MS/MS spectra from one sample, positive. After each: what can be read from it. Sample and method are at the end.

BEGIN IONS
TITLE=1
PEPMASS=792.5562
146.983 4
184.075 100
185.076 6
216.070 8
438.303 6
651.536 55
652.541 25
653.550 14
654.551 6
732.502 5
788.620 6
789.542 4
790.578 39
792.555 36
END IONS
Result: Tentative composition C45H79NO8P+. Confidence 0.75. RT 11.2 min.
Annotated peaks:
- 184.075 C12H10NO+
- 651.536 C43H71O4+
- 653.550 C43H73O4+
- 792.555 C45H79NO8P+ (precursor)

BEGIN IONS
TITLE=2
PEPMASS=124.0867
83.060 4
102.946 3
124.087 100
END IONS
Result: The ion is C6H10N3+. A better scan would help confirm this. Confidence 0.96. RT 11.2 min.
Annotated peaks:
- 83.060 C4H7N2+
- 124.087 C6H10N3+ (precursor)

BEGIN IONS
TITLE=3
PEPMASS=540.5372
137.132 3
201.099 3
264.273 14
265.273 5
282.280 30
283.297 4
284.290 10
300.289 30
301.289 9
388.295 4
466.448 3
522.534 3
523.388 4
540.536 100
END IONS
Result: Tentative composition C34H70NO3+. Confidence 0.83. RT 11.2 min.
Annotated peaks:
- 137.132 C10H17+
- 282.280 C18H36NO+
- 300.289 C18H38NO2+
- 540.536 C34H70NO3+ (precursor)

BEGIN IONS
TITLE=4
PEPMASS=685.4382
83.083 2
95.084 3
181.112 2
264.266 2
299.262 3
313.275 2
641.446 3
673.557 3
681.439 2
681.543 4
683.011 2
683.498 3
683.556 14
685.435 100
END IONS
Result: Tentative composition C42H63NaO4P+. Another ion of the same compound would help confirm this. RT 11.2 min.

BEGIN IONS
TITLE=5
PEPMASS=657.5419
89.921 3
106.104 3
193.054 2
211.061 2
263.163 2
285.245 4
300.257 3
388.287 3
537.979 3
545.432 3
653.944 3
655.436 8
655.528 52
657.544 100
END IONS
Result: Tentative composition C40H74NaO5+. A better scan would help confirm this. RT 11.3 min.

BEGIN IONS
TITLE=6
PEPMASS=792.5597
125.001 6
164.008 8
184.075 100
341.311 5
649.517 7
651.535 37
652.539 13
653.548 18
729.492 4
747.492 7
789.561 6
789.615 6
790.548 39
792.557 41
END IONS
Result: Tentative composition C45H79NO8P+. A better scan would help confirm this. RT 11.3 min.

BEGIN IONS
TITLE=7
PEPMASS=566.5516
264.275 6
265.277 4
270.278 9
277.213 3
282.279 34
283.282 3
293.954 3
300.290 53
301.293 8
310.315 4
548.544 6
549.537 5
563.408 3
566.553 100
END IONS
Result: A weak lead: Cer 36:1;O2, C36H71NO3, [M+H]+. A better scan would help confirm this. Confidence 0.54. RT 11.3 min.
Annotated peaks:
- 270.278 C17H36NO+
- 282.279 C18H36NO+
- 300.290 C18H38NO2+
- 566.553 C36H72NO3+ (precursor)

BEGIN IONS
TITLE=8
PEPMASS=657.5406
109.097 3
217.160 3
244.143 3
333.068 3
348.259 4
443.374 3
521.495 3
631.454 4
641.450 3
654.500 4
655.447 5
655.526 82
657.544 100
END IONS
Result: Tentative composition C40H74NaO5+. A better scan would help confirm this. RT 11.4 min.

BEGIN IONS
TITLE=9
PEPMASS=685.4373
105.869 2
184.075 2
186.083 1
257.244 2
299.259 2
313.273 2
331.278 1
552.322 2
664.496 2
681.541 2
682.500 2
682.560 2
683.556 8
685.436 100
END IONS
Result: The ion is C42H63NaO4P+. Another ion of the same compound would help confirm this. RT 11.4 min.

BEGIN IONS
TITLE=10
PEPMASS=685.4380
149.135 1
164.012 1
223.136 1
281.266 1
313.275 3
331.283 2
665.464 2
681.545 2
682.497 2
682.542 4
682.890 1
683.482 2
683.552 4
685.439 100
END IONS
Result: The ion is C42H63NaO4P+. Another ion of the same compound would help confirm this. RT 11.4 min.

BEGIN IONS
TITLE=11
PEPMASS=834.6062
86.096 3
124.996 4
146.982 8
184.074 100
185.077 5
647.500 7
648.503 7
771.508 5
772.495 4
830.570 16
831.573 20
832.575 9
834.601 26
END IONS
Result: Likely the lipid PC 40:6 (C48H84NO8P, [M+H]+). Confidence 0.81. RT 11.4 min.
Annotated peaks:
- 184.074 C5H15NO4P+
- 647.500 C36H72O7P+
- 834.601 C48H85NO8P+ (precursor)

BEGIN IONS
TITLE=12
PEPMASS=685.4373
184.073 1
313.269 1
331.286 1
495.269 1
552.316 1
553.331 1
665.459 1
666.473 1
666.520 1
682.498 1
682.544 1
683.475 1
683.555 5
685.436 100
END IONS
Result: The ion is C42H63NaO4P+. Another ion of the same compound would help confirm this. RT 11.4 min.

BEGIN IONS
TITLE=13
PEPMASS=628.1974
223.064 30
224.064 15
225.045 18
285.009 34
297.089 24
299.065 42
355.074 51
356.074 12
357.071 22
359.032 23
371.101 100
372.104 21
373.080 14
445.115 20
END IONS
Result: Reads as siloxane background ion. Confidence 0.95. RT 11.4 min.

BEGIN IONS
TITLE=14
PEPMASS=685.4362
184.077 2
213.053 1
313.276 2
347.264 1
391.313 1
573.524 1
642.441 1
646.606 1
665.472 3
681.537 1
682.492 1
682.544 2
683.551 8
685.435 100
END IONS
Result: Tentative composition C42H63NaO4P+. Another ion of the same compound would help confirm this. RT 11.4 min.

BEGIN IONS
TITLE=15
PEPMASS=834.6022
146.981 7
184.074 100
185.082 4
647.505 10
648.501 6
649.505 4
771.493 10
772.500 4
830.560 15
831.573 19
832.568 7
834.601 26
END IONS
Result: Likely the lipid PC 40:6 (C48H84NO8P, [M+H]+). Confidence 0.81. RT 11.4 min.
Annotated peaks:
- 184.074 C5H15NO4P+
- 647.505 C39H70NO4P+•
- 834.601 C48H85NO8P+ (precursor)

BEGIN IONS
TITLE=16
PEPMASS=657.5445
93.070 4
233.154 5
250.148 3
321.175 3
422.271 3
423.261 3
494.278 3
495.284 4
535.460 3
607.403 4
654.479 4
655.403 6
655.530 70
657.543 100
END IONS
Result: Tentative composition C40H74NaO5+. A better scan would help confirm this. RT 11.5 min.

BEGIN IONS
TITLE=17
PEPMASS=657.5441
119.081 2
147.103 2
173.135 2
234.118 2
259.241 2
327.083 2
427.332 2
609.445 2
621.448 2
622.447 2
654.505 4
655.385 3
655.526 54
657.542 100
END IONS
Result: Tentative composition C40H74NaO5+. A better scan would help confirm this. RT 11.5 min.

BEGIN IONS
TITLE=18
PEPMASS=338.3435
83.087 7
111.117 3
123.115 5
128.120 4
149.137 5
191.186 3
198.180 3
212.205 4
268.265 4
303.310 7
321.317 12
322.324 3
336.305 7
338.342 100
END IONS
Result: Tentative composition C22H44NO+. RT 11.5 min.

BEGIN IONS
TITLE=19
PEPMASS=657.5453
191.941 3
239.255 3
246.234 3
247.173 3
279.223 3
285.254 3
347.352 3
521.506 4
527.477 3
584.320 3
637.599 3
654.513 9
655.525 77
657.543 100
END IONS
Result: Tentative composition C40H74NaO5+. A better scan would help confirm this. RT 11.6 min.

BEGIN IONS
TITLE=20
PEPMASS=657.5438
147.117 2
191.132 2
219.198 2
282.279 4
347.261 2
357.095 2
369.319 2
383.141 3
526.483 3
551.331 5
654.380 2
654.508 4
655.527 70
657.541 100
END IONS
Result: Tentative composition C40H74NaO5+. A better scan would help confirm this. RT 11.6 min.

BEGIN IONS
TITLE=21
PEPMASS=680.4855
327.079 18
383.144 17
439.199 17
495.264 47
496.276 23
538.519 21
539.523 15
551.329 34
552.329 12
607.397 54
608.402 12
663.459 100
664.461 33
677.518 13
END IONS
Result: Tentative composition C42H67NO4P+. A better scan would help confirm this. RT 11.6 min.

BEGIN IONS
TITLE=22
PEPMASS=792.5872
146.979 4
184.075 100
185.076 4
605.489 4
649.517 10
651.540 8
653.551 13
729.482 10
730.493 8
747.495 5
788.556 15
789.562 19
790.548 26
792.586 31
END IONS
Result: Likely the lipid PC O-38:6 (C46H82NO7P, [M+H]+). Confidence 0.81. RT 11.6 min.
Annotated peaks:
- 184.075 C12H10NO+
- 605.489 C34H70O6P+
- 653.551 C43H73O4+
- 792.586 C46H83NO7P+ (precursor)

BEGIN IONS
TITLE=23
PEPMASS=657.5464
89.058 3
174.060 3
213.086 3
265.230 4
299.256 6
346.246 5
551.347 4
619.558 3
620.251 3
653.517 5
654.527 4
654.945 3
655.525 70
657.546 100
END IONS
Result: Tentative composition C40H74NaO5+. A better scan would help confirm this. RT 11.6 min.

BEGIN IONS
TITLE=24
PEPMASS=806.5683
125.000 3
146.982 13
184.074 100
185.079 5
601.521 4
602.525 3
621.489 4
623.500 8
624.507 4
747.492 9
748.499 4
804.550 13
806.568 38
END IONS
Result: The ion is C46H81NO8P+. RT 11.6 min.

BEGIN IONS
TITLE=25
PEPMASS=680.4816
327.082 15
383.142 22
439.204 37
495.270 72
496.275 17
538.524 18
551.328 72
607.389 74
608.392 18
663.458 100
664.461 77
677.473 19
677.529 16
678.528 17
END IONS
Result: Tentative composition C42H67NO4P+. A better scan would help confirm this. RT 11.6 min.

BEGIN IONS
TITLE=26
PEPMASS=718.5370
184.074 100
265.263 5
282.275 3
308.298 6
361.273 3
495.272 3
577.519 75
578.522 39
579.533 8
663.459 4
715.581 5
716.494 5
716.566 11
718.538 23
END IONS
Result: Tentative composition C39H77NO8P+. A better scan would help confirm this. Confidence 0.89. RT 11.7 min.
Annotated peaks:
- 184.074 C5H15NO4P+
- 577.519 C37H69O4+
- 579.533 C37H71O4+
- 718.538 C39H77NO8P+ (precursor)

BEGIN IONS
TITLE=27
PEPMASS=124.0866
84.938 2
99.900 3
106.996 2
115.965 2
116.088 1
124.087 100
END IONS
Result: Tentative composition C6H10N3+. A better scan would help confirm this. RT 11.7 min.

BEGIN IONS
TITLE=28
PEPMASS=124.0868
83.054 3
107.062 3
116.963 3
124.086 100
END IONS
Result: The ion is C6H10N3+. A better scan would help confirm this. RT 11.8 min.

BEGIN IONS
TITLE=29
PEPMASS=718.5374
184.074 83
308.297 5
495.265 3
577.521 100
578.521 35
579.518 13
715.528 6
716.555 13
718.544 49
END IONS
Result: The ion is C39H77NO8P+. A better scan would help confirm this. Confidence 0.94. RT 11.8 min.
Annotated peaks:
- 184.074 C5H15NO4P+
- 577.521 C37H69O4+
- 718.544 C39H77NO8P+ (precursor)

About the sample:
Sample origin: Mus musculus
Mass spectrometer: maXis
Genotype: Iga knockout
Strain: C57Bl/6
Treatment: high-fat diet
Material: feces
Extract: ethanol-water (9:1)
Method: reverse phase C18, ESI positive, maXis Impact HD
Health: obese no IgA
Time: 6 months
Antibiotics: none
Dataset: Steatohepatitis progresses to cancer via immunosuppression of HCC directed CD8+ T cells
